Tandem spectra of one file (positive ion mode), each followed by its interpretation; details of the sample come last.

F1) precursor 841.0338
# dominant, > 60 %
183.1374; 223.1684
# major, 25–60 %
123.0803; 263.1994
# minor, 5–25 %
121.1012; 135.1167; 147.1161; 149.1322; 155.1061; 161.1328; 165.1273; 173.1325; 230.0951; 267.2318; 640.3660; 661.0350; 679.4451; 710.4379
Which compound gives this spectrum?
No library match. No confident formula. By mass alone: 173.1325 C13H17+. Eluted at 14.3 min.

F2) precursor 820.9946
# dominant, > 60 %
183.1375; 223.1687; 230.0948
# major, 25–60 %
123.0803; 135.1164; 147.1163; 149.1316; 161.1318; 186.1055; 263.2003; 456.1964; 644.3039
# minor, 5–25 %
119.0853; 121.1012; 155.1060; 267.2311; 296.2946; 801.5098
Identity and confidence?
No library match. No confident formula. By mass alone: 119.0853 C9H11+. Eluted at 14.4 min.

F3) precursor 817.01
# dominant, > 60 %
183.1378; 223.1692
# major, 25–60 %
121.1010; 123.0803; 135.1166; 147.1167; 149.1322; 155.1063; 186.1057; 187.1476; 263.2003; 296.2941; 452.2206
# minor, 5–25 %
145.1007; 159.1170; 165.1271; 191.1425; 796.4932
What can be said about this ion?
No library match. No confident formula. By mass alone: 159.1170 C12H15+. Eluted at 14.4 min.

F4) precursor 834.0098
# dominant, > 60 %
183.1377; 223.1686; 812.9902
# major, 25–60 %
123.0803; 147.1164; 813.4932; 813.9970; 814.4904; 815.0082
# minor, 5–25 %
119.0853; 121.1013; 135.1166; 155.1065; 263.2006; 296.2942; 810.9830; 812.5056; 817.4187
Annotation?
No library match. No confident formula. Eluted at 14.4 min.

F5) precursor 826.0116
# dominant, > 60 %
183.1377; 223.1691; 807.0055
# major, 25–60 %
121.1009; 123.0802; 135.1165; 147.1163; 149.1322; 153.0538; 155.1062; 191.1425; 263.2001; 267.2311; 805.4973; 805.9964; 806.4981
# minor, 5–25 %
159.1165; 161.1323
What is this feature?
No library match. No confident formula. Eluted at 14.4 min.

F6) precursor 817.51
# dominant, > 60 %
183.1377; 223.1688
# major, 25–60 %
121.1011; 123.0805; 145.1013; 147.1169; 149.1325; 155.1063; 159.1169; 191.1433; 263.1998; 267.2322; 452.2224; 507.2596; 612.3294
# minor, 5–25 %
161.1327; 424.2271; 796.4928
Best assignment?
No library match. No confident formula. By mass alone: 159.1169 C12H15+. Eluted at 14.4 min.

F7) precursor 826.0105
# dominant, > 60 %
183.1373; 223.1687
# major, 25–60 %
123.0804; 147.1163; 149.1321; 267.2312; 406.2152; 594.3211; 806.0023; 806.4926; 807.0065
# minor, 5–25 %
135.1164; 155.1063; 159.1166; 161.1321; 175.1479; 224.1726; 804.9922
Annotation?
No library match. No confident formula. Eluted at 14.4 min.

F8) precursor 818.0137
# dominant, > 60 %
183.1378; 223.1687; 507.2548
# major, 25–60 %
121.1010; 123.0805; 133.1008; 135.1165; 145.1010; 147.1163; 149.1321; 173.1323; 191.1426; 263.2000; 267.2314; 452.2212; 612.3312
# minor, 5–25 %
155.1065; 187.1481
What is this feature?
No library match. No confident formula. Eluted at 14.4 min.

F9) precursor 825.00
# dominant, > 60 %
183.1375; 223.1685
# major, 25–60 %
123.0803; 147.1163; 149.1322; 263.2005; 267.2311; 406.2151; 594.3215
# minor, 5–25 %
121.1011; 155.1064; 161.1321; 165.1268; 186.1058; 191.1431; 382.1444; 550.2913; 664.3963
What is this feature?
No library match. No confident formula. Eluted at 14.4 min.

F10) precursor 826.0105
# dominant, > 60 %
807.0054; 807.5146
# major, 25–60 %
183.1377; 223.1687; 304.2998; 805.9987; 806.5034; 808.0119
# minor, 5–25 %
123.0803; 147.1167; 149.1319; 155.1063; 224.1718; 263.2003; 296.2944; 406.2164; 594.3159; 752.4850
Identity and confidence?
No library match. No confident formula. Eluted at 14.4 min.

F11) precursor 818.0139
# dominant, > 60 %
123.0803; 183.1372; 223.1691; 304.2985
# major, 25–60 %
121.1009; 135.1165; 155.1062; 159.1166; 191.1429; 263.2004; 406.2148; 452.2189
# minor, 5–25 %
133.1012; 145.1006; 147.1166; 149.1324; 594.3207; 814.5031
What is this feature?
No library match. No confident formula. Eluted at 14.5 min.

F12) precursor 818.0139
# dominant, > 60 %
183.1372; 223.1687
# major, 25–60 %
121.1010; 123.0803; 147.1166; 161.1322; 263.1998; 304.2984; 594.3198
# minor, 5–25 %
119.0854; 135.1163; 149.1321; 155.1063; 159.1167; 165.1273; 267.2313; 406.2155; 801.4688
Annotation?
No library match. No confident formula. By mass alone: 119.0854 C9H11+. Eluted at 14.5 min.

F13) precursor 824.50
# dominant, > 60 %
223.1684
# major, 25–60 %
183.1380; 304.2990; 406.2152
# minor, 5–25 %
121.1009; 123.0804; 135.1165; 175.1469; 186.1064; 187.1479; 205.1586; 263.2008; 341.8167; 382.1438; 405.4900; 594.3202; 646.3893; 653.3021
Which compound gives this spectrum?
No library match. No confident formula. Eluted at 14.5 min.

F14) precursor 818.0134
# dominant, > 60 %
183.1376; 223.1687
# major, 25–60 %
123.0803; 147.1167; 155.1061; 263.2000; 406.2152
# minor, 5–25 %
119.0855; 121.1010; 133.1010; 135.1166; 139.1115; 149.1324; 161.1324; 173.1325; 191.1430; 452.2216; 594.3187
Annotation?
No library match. No confident formula. By mass alone: 173.1325 C13H17+, 119.0855 C9H11+. Eluted at 14.5 min.

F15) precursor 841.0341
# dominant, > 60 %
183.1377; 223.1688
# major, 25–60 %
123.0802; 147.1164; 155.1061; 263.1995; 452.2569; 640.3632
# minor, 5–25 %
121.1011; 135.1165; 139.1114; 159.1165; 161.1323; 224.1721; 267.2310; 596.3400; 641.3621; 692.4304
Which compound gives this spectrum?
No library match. No confident formula. Eluted at 14.5 min.

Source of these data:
Species: Theonella swinhoei
MS platform: Q Exactive
Preparation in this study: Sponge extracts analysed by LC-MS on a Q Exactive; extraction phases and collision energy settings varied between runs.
Title: Theonella swinhoei (white chemotype)
MassIVE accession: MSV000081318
